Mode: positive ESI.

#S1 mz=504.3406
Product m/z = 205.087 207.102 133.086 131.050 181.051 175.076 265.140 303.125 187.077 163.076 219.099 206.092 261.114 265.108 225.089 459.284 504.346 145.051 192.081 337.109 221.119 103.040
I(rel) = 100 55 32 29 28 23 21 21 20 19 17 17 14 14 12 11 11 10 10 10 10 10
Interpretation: Tentatively CCOCCOCCOCCOCCOCCOCCOCCOCCOCCOCCO (C22H46O11, [M+NH4]+). Class: Organooxygen compounds. A better scan would help confirm this. Elutes at 3.1 min.
Peaks:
103.040 C4H7O3+
131.050 C9H7O+
133.086 C6H13O3+
145.051 C6H9O4+
163.076 C10H11O2+
175.076 C11H11O2+
181.051 C9H9O4+
187.077 C12H11O2+
192.081 C14H10N+
205.087 C12H13O3+
207.102 C12H15O3+
221.119 C13H17O3+
261.114 C15H17O4+
265.108 C14H17O5+
459.284 C20H43O11+
Candidates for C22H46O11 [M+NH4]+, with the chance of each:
CCOCCOCCOCCOCCOCCOCCOCCOCCOCCOCCO (56%)
OCCOCCOCCOCCOCCCCOCCOCCOCCOCCOCCO (3%)
something else (41%)

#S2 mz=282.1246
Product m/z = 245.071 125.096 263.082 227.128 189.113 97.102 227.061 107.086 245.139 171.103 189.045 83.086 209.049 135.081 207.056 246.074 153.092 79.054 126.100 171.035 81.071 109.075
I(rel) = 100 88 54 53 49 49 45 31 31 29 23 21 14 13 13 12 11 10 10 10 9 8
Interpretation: Fragments with one fitting formula: 107.086 C8H11+, 97.102 C7H13+, 83.086 C6H11+, 81.071 C6H9+. Formula: undetermined. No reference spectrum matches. Elutes at 3.4 min.

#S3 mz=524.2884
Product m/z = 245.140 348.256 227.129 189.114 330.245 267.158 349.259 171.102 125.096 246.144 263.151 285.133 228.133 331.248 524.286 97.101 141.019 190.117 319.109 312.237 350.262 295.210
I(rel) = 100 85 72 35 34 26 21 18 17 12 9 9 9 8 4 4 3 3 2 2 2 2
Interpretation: Ion formula probably C27H42NO9+. A better scan would help confirm this. Elutes at 3.4 min.
Peaks:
125.096 C8H13O+
171.102 C9H15O3+
189.114 C9H17O4+
227.129 C12H19O4+
245.140 C12H21O5+
263.151 C12H23O6+
267.158 C15H23O4+
285.133 C14H21O6+
330.245 C21H32NO2+
348.256 C21H34NO3+
524.286 C27H42NO9+ (precursor)

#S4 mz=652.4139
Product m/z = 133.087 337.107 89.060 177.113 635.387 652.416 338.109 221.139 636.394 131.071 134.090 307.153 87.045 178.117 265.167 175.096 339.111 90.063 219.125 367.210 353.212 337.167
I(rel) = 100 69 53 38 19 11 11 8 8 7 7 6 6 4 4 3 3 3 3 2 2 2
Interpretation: Tentatively HO-PEG14-OH, OCCOCCOCCOCCOCCOCCOCCOCCOCCOCCOCCOCCOCCOCCO (C28H58O15, [M+NH4]+). Class: Organooxygen compounds. Elutes at 3.5 min.
Peaks:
87.045 C4H7O2+
89.060 C4H9O2+
131.071 C6H11O3+
133.087 C6H13O3+
177.113 C8H17O4+
221.139 C10H21O5+
265.167 C12H25O6+
307.153 C17H23O5+
635.387 C28H59O15+
652.416 C28H62NO15+ (precursor)
Candidates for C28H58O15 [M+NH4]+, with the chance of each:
HO-PEG14-OH, OCCOCCOCCOCCOCCOCCOCCOCCOCCOCCOCCOCCOCCOCCO (60%)
something else (40%)

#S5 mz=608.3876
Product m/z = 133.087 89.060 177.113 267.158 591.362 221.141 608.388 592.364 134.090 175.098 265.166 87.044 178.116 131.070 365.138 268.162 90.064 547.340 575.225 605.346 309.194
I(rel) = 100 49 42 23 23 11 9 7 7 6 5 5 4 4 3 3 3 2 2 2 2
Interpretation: Likely HO-PEG13-OH, OCCOCCOCCOCCOCCOCCOCCOCCOCCOCCOCCOCCOCCO (C26H54O14, [M+NH4]+). Class: Organooxygen compounds. Elutes at 3.4 min.
Peaks:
87.044 C4H7O2+
89.060 C4H9O2+
133.087 C6H13O3+
175.098 C8H15O4+
177.113 C8H17O4+
221.141 C10H21O5+
265.166 C12H25O6+
267.158 C15H23O4+
591.362 C26H55O14+
608.388 C26H58NO14+ (precursor)
Candidates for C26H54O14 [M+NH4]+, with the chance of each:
HO-PEG13-OH, OCCOCCOCCOCCOCCOCCOCCOCCOCCOCCOCCOCCOCCO (71%)
something else (29%)

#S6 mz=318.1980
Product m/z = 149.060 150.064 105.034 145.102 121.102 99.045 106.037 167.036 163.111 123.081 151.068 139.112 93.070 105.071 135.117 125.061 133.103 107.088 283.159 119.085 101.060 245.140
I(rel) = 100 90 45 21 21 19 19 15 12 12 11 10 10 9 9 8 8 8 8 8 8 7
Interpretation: Fragments with one fitting formula: 145.102 C11H13+, 135.117 C10H15+, 125.061 C7H9O2+, 121.102 C9H13+. Formula: undetermined. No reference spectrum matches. Elutes at 3.5 min.

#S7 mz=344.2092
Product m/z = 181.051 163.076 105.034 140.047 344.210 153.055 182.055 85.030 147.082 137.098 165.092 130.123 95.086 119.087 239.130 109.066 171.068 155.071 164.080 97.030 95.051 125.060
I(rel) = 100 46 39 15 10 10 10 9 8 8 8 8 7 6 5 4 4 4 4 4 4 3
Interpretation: Ion formula probably C17H30NO6+. Elutes at 3.3 min.
Peaks:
85.030 C4H5O2+
95.086 C7H11+
105.034 C7H5O+
109.066 C7H9O+
119.087 C9H11+
130.123 C7H16NO+
137.098 C9H13O+
147.082 C10H11O+
153.055 C8H9O3+
163.076 C10H11O2+
165.092 C10H13O2+
181.051 C9H9O4+
239.130 C13H19O4+
344.210 C17H30NO6+ (precursor)

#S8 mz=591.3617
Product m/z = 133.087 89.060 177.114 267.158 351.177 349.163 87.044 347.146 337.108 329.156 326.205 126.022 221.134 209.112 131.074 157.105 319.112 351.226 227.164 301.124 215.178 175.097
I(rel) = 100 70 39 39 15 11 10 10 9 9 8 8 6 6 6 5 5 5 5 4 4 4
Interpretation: Likely HO-PEG13-OH, OCCOCCOCCOCCOCCOCCOCCOCCOCCOCCOCCOCCOCCO (C26H54O14, [M+H]+). Class: Organooxygen compounds. Elutes at 3.4 min.
Peaks:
87.044 C4H7O2+
89.060 C4H9O2+
133.087 C6H13O3+
175.097 C8H15O4+
177.114 C8H17O4+
215.178 C16H23+
221.134 C17H17+
227.164 C13H23O3+
267.158 C15H23O4+
Candidates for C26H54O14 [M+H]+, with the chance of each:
HO-PEG13-OH, OCCOCCOCCOCCOCCOCCOCCOCCOCCOCCOCCOCCOCCO (73%)
something else (27%)

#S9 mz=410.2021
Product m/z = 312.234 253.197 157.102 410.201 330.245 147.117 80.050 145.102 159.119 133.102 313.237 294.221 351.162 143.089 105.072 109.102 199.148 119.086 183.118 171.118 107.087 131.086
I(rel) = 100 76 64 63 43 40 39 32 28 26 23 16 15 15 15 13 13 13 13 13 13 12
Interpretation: Mass differences fit SO3 to 330.245. Fragments with one fitting formula: 171.118 C13H15+, 157.102 C12H13+, 147.117 C11H15+, 145.102 C11H13+, 133.102 C10H13+, 131.086 C10H11+, 109.102 C8H13+, 107.087 C8H11+. Tentative formulas, best first: C21H32NO5S+ (score 0.48, explains 95%). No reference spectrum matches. Elutes at 3.5 min.

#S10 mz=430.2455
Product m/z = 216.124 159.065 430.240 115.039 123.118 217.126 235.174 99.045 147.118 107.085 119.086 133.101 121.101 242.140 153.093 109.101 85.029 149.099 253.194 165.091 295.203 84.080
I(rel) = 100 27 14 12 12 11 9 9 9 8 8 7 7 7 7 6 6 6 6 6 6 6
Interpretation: Ion formula probably C21H36NO8+. A better scan would help confirm this. Elutes at 3.5 min.
Peaks:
84.080 C5H10N+
85.029 C4H5O2+
99.045 C5H7O2+
107.085 C8H11+
109.101 C8H13+
115.039 C5H7O3+
119.086 C9H11+
121.101 C9H13+
123.118 C9H15+
133.101 C10H13+
147.118 C11H15+
159.065 C7H11O4+
165.091 C10H13O2+
216.124 C10H18NO4+
242.140 C12H20NO4+
253.194 C19H25+
430.240 C21H36NO8+ (precursor)
Candidates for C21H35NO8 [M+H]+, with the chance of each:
COC(=O)CCC(=O)OCCN1C(C)(C)CC(OC(=O)CCC(=O)OC)CC1(C)C (22%)
CC1(C)CC(OC(=O)CCCC(=O)O)CC(C)(C)N1CCOC(=O)CCCC(=O)O (in silico) (4%)
something else (74%)

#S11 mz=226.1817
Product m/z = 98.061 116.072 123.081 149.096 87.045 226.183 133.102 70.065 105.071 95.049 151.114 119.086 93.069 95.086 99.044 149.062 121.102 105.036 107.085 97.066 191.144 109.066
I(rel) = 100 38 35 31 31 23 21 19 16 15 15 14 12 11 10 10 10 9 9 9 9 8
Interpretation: C13H24NO2+; most likely C13H23NO2 as [M+H]+. No structure assigned. Elutes at 3.2 min.
Peaks:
70.065 C4H8N+
87.045 C4H7O2+
93.069 C7H9+
95.049 C6H7O+
95.086 C7H11+
97.066 C6H9O+
98.061 C5H8NO+
99.044 C5H7O2+
105.071 C8H9+
107.085 C8H11+
109.066 C7H9O+
116.072 C5H10NO2+
119.086 C9H11+
121.102 C9H13+
123.081 C8H11O+
133.102 C10H13+
149.096 C10H13O+
191.144 C13H19O+
226.183 C13H24NO2+ (precursor)
Candidates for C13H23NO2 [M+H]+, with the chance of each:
CC(C)(C)C1=CCN(CCCC(=O)O)CC1 (in silico) (11%)
something else (89%)

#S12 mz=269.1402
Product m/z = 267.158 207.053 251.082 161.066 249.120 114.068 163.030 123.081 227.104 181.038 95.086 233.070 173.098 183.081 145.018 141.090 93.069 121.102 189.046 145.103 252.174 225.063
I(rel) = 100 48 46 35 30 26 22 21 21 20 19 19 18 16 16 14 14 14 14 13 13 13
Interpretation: C14H21O5+; most likely C14H20O5 as [M+H]+. No structure assigned. Much of the strong signal is not assigned to this ion. Elutes at 3.2 min.

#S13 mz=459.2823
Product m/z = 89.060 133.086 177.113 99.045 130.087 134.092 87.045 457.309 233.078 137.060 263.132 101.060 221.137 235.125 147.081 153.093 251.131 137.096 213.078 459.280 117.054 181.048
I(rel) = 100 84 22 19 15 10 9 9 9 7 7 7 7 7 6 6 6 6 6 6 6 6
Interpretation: Likely decaethylene glycol, OCCOCCOCCOCCOCCOCCOCCOCCOCCOCCO (C20H42O11, [M+H]+). Elutes at 3.1 min.
Peaks:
87.045 C4H7O2+
89.060 C4H9O2+
99.045 C5H7O2+
101.060 C5H9O2+
117.054 C5H9O3+
133.086 C6H13O3+
137.060 C8H9O2+
137.096 C9H13O+
147.081 C10H11O+
153.093 C9H13O2+
177.113 C8H17O4+
213.078 C10H13O5+
221.137 C10H21O5+
251.131 C14H19O4+
459.280 C20H43O11+ (precursor)
Candidates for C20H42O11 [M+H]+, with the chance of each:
decaethylene glycol, OCCOCCOCCOCCOCCOCCOCCOCCOCCOCCO (87%)
something else (13%)

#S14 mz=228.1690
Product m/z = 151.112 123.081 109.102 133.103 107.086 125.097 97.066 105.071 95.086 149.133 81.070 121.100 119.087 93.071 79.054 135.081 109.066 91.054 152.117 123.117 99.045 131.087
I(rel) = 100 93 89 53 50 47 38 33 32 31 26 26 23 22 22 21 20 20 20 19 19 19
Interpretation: C13H23O3+; most likely C13H22O3 as [M+H]+. No structure assigned. What was isolated is the M+1 isotope of that ion. Elutes at 3.4 min.

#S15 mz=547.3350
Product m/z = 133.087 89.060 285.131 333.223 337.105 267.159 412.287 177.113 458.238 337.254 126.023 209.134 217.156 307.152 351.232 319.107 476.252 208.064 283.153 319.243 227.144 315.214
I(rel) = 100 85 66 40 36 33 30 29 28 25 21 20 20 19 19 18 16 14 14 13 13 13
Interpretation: Likely dodecaethylene glycol, OCCOCCOCCOCCOCCOCCOCCOCCOCCOCCOCCOCCO (C24H50O13, [M+H]+). Class: Organooxygen compounds. Elutes at 3.3 min.
Peaks:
89.060 C4H9O2+
133.087 C6H13O3+
177.113 C8H17O4+
209.134 C16H17+
227.144 C16H19O+
267.159 C15H23O4+
283.153 C15H23O5+
285.131 C14H21O6+
Candidates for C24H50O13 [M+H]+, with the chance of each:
dodecaethylene glycol, OCCOCCOCCOCCOCCOCCOCCOCCOCCOCCOCCOCCO (83%)
something else (17%)

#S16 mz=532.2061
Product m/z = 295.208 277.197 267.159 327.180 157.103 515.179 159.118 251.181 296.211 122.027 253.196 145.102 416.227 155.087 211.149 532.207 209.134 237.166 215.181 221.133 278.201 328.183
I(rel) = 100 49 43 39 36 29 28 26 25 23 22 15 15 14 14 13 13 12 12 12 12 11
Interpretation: Ion formula probably C24H38NO8S2+. Class: Steroids and steroid derivatives. Elutes at 3.4 min.
Peaks:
122.027 C3H8NO2S+
145.102 C11H13+
155.087 C12H11+
157.103 C12H13+
159.118 C12H15+
209.134 C16H17+
211.149 C16H19+
215.181 C16H23+
221.133 C17H17+
253.196 C19H25+
267.159 C15H23O4+
515.179 C24H35O8S2+
532.207 C24H38NO8S2+ (precursor)

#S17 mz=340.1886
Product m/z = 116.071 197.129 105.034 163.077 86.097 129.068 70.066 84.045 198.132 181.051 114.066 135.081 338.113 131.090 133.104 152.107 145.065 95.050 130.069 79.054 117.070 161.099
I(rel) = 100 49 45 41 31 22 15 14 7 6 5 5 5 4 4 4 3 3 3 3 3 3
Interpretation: C16H26N3O5+; most likely C16H25N3O5 as [M+H]+. No structure assigned. Elutes at 3.1 min.
Peaks:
70.066 C4H8N+
84.045 C4H6NO+
86.097 C5H12N+
105.034 C7H5O+
114.066 C4H8N3O+
116.071 C5H10NO2+
135.081 C9H11O+
163.077 C10H11O2+
181.051 C9H9O4+
197.129 C10H17N2O2+
Candidates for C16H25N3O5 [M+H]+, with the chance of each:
CCC(C)C(NC(=O)C1CCC(=O)N1)C(=O)N1CCCC1C(=O)O (33%)
CC(C)CC(NC(=O)C1CCC(=O)N1)C(=O)N1CCCC1C(=O)O (9%)
something else (58%)

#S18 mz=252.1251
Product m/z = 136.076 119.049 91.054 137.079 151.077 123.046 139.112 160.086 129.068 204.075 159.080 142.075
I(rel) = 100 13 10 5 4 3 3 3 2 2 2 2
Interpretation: Likely CCOC(=O)C(Cc1ccc(O)cc1)NC(C)=O (C13H17NO4, [M+H]+). Class: Carboxylic acids and derivatives. Elutes at 3.3 min.
Peaks:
91.054 C7H7+ benzyl/tropylium
119.049 C8H7O+
136.076 C8H10NO+ tyrosine immonium
Candidates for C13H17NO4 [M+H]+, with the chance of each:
CCOC(=O)C(Cc1ccc(O)cc1)NC(C)=O (89%)
something else (11%)

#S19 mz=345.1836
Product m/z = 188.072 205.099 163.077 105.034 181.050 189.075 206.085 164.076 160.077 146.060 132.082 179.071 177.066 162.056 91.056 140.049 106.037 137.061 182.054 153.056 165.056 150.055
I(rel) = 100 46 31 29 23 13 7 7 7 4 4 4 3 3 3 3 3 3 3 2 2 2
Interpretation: Ion formula probably C19H25N2O4+. Elutes at 3.2 min.
Peaks:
105.034 C7H5O+
132.082 C9H10N+
146.060 C9H8NO+
160.077 C10H10NO+
163.077 C10H11O2+
181.050 C9H9O4+
188.072 C11H10NO2+
205.099 C11H13N2O2+
Candidates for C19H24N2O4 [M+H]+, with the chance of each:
CC(CC(O)c1ccccc1)NCC(O)c1ccc(O)c(C(N)=O)c1 (in silico) (14%)
something else (86%)

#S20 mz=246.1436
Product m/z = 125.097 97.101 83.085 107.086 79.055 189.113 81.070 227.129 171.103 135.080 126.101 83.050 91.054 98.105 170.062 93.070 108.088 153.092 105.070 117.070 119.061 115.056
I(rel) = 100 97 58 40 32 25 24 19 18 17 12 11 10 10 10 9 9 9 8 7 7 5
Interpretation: Tentative formulas, best first: C10H20N3O4+ (score 0.52, explains 86%). Top candidate: [M+H]+ of C10H19N3O4. If C10H20N3O4+: peaks explained: 189.113 C9H17O4+, 171.103 C9H15O3+, 153.092 C9H13O2+, 135.080 C9H11O+, 125.097 C8H13O+, 119.061 C7H7N2+, 117.070 C9H9+, 115.056 C9H7+, 107.086 C8H11+, 105.070 C8H9+, 97.101 C7H13+, 93.070 C7H9+, 91.054 C7H7+, 83.085 C6H11+, 83.050 C5H7O+, 81.070 C6H9+, 79.055 C6H7+. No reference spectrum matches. Elutes at 3.4 min.

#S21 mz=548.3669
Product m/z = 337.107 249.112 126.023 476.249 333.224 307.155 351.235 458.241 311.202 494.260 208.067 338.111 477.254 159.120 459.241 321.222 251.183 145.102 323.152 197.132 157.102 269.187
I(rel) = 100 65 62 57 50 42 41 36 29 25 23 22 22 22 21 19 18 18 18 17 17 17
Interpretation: Ion formula probably C24H54NO12+. A better scan would help confirm this. Elutes at 3.2 min.

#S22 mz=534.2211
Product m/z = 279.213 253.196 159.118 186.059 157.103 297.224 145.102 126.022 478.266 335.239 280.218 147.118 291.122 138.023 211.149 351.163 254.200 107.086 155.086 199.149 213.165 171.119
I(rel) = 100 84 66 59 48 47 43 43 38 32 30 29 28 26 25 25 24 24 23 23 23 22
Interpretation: Fragments with one fitting formula: 159.118 C12H15+, 155.086 C12H11+, 147.118 C11H15+, 145.102 C11H13+. Formula: undetermined. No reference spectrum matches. Elutes at 3.5 min.

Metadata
Source: Homo sapiens
MS platform: maXis
Preparation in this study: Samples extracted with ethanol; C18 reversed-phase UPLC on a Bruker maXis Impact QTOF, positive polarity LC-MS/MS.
Material: feces
Method: C18 RP-UPLC maXis Impact positive mode
Clinical group: healthy late preterm infant
Tags: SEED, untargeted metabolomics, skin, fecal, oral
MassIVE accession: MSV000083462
